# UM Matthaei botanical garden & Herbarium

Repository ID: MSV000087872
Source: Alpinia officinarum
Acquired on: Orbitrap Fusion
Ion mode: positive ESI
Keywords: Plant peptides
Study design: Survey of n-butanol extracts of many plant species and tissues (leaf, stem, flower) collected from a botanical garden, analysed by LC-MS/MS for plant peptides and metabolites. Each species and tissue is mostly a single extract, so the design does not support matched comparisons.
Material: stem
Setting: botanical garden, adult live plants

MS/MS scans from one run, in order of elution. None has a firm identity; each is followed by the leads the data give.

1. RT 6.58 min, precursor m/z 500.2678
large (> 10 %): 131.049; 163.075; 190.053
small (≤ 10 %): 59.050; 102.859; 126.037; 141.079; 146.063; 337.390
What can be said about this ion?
Tentative formulas, best first: C25H42NO7S+ 0.13. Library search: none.

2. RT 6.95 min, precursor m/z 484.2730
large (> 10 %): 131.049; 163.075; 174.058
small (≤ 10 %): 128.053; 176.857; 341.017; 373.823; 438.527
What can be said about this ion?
Tentative formulas, best first: C25H42NO6S+ 0.35. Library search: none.

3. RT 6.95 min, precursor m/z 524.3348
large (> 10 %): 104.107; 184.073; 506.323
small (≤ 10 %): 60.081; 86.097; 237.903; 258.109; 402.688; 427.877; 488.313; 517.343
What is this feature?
C25H51NO8P+; most likely C25H50NO8P as [M+H]+. No structure assigned.
Fragment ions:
  506.323 = C25H49NO7P+ (loss of H2O)
  488.313 = C25H47NO6P+ (loss of 2 H2O)
  184.073 = C5H15NO4P+
  104.107 = C5H14NO+
  86.097 = C5H12N+

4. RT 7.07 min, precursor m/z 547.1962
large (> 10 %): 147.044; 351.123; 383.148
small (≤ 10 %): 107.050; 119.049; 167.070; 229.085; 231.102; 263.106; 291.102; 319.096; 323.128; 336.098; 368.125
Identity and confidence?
C31H31O9+; most likely C31H30O9 as [M+H]+. No structure assigned.
Fragment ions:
  383.148 = C22H23O6+
  351.123 = C21H19O5+
  323.128 = C20H19O4+
  319.096 = C20H15O4+
  291.102 = C19H15O3+
  231.102 = C14H15O3+
  229.085 = C14H13O3+
  167.070 = C9H11O3+
  147.044 = C9H7O2+
  107.050 = C7H7O+

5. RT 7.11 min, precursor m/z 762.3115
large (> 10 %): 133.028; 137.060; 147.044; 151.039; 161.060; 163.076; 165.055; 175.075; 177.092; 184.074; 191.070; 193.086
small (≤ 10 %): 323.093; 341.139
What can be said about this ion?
Best ion formula, uncertain: C41H48NO13+.
Fragment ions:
  341.139 = C20H21O5+
  193.086 = C11H13O3+
  191.070 = C11H11O3+
  184.074 = C9H12O4+•
  177.092 = C11H13O2+
  175.075 = C11H11O2+
  165.055 = C9H9O3+
  163.076 = C10H11O2+
  161.060 = C10H9O2+
  151.039 = C8H7O3+
  147.044 = C9H7O2+
  137.060 = C8H9O2+
  133.028 = C8H5O2+

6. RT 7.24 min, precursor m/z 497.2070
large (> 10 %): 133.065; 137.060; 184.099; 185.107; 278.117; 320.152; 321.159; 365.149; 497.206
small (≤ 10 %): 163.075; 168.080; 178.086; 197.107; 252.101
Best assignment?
Tentative formulas, best first: C30H29N2O5+ 0.38. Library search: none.

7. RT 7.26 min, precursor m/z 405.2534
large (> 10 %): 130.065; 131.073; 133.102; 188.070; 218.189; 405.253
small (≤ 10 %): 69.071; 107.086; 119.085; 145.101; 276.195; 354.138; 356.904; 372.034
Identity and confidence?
C26H33N2O2+; most likely C26H32N2O2 as [M+H]+. No structure assigned.
Fragment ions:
  405.253 = C26H33N2O2+ (precursor)
  276.195 = C17H26NO2+
  188.070 = C11H10NO2+
  145.101 = C11H13+
  133.102 = C10H13+
  131.073 = C9H9N+•
  130.065 = C9H8N+
  119.085 = C9H11+
  107.086 = C8H11+
  69.071 = C5H9+

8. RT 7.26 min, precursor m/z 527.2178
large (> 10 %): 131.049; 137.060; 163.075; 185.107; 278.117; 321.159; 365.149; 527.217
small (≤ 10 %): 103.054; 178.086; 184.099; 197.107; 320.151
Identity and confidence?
Tentative formulas, best first: C31H31N2O6+ 0.14. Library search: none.

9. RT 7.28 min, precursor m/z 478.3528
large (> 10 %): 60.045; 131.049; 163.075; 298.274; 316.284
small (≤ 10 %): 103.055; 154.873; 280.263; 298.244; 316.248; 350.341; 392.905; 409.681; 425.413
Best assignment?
Best ion formula, uncertain: C28H48NO5+.
Fragment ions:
  316.284 = C18H38NO3+
  316.248 = C17H34NO4+
  298.274 = C18H36NO2+
  280.263 = C18H34NO+
  163.075 = C10H11O2+
  131.049 = C9H7O+
  103.055 = C8H7+
  60.045 = C2H6NO+

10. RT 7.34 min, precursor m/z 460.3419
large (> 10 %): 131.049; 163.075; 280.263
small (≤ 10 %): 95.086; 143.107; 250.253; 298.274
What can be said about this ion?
C28H46NO4+; most likely C28H45NO4 as [M+H]+. No structure assigned. Class: Phenols.
Fragment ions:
  298.274 = C18H36NO2+
  280.263 = C18H34NO+
  163.075 = C10H11O2+
  131.049 = C9H7O+
Structure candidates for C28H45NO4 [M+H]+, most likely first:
  0.15 COc1cc(C=CCOC(=O)CCCCCCCC=CCCCCCCCCN)ccc1O (in silico)
  0.85 not listed

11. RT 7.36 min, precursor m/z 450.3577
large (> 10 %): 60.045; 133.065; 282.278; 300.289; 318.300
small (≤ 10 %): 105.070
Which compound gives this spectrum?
Best ion formula, uncertain: C27H48NO4+.
Fragment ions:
  318.300 = C18H40NO3+
  300.289 = C18H38NO2+
  282.278 = C18H36NO+
  133.065 = C9H9O+
  60.045 = C2H6NO+

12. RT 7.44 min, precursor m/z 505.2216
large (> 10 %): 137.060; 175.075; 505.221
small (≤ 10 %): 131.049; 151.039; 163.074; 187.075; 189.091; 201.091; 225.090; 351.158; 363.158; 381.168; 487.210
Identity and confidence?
Best ion formula, uncertain: C30H33O7+.
Fragment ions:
  505.221 = C30H33O7+ (precursor)
  487.210 = C30H31O6+ (loss of H2O)
  363.158 = C23H23O4+
  351.158 = C22H23O4+
  225.090 = C15H13O2+
  189.091 = C12H13O2+
  187.075 = C12H11O2+
  175.075 = C11H11O2+
  151.039 = C8H7O3+
  137.060 = C8H9O2+

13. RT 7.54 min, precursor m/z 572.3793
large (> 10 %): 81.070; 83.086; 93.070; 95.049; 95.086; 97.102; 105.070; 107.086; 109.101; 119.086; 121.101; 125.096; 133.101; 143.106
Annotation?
Best ion formula, uncertain: C30H54NO9+.
Fragment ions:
  143.106 = C8H15O2+
  133.101 = C10H13+
  125.096 = C8H13O+
  121.101 = C9H13+
  119.086 = C9H11+
  109.101 = C8H13+
  107.086 = C8H11+
  105.070 = C8H9+
  97.102 = C7H13+
  95.086 = C7H11+
  95.049 = C6H7O+
  93.070 = C7H9+
  83.086 = C6H11+
  81.070 = C6H9+

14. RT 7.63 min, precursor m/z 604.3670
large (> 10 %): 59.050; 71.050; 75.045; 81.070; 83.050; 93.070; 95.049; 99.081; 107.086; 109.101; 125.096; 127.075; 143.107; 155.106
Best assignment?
Small ions: 155.106 C9H15O2+, 143.107 C8H15O2+, 127.075 C7H11O2+, 125.096 C8H13O+, 109.101 C8H13+, 107.086 C8H11+, 99.081 C6H11O+, 95.049 C6H7O+, 93.070 C7H9+, 83.050 C5H7O+, 81.070 C6H9+, 75.045 C3H7O2+, 71.050 C4H7O+. Tentative formulas, best first: C30H54NO11+ 0.29. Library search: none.

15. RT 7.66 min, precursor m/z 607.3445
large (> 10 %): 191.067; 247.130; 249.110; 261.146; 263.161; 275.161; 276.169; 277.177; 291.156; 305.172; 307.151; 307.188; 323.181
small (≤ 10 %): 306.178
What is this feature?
Tentative formulas, best first: C31H52NaO10+ 0.14. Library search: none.

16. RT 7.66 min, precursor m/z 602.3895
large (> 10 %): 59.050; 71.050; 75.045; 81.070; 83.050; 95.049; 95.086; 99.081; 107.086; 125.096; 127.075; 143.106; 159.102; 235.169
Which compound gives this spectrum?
Tentative formulas, best first: C31H56NO10+ 0.70. Assuming C31H56NO10+: fragments: 235.169 C15H23O2+, 159.102 C8H15O3+, 143.106 C8H15O2+, 127.075 C7H11O2+, 125.096 C8H13O+, 107.086 C8H11+, 99.081 C6H11O+, 95.086 C7H11+, 95.049 C6H7O+, 83.050 C5H7O+, 81.070 C6H9+, 75.045 C3H7O2+, 71.050 C4H7O+, 59.050 C3H7O+. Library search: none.

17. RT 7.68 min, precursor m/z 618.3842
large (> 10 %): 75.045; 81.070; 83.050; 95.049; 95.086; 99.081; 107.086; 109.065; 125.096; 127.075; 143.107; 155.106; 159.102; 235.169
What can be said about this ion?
C31H56NO11+; most likely C31H52O11 as [M+NH4]+. No structure assigned.
Fragment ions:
  235.169 = C15H23O2+
  159.102 = C8H15O3+
  155.106 = C9H15O2+
  143.107 = C8H15O2+
  127.075 = C7H11O2+
  125.096 = C8H13O+
  109.065 = C7H9O+
  107.086 = C8H11+
  99.081 = C6H11O+
  95.086 = C7H11+
  95.049 = C6H7O+
  83.050 = C5H7O+
  81.070 = C6H9+
  75.045 = C3H7O2+

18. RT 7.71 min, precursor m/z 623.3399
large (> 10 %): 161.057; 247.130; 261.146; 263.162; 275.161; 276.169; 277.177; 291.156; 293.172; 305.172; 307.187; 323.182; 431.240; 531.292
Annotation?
C31H52NaO11+; most likely C31H52O11 as [M+Na]+. No structure assigned. Another ion of the same compound would help confirm this.
Fragment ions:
  531.292 = C28H44NaO8+ (loss of C3H8O3)
  431.240 = C23H36NaO6+
  323.182 = C16H28NaO5+
  307.187 = C16H28NaO4+
  305.172 = C16H26NaO4+
  293.172 = C15H26NaO4+
  291.156 = C15H24NaO4+
  277.177 = C15H26NaO3+
  275.161 = C15H24NaO3+
  263.162 = C14H24NaO3+
  261.146 = C14H22NaO3+
  247.130 = C13H20NaO3+
  161.057 = C8H10NaO2+

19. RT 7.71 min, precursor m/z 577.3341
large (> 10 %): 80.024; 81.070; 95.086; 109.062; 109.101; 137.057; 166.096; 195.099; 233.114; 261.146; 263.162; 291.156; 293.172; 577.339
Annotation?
C30H50NaO9+; most likely C30H50O9 as [M+Na]+. No structure assigned.
Fragment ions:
  577.339 = C30H50NaO9+ (precursor)
  293.172 = C15H26NaO4+
  291.156 = C15H24NaO4+
  263.162 = C14H24NaO3+
  261.146 = C14H22NaO3+
  233.114 = C12H18NaO3+
  195.099 = C9H16NaO3+
  137.057 = C6H10NaO2+
  109.101 = C8H13+
  109.062 = C5H10NaO+
  95.086 = C7H11+
  81.070 = C6H9+

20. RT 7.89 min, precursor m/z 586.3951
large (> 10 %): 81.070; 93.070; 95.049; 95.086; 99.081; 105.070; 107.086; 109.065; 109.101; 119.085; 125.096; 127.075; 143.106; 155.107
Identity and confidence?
Tentative formulas, best first: C31H56NO9+ 0.65. Assuming C31H56NO9+: fragments: 155.107 C9H15O2+, 143.106 C8H15O2+, 127.075 C7H11O2+, 125.096 C8H13O+, 119.085 C9H11+, 109.101 C8H13+, 109.065 C7H9O+, 107.086 C8H11+, 105.070 C8H9+, 99.081 C6H11O+, 95.086 C7H11+, 95.049 C6H7O+, 93.070 C7H9+, 81.070 C6H9+. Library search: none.
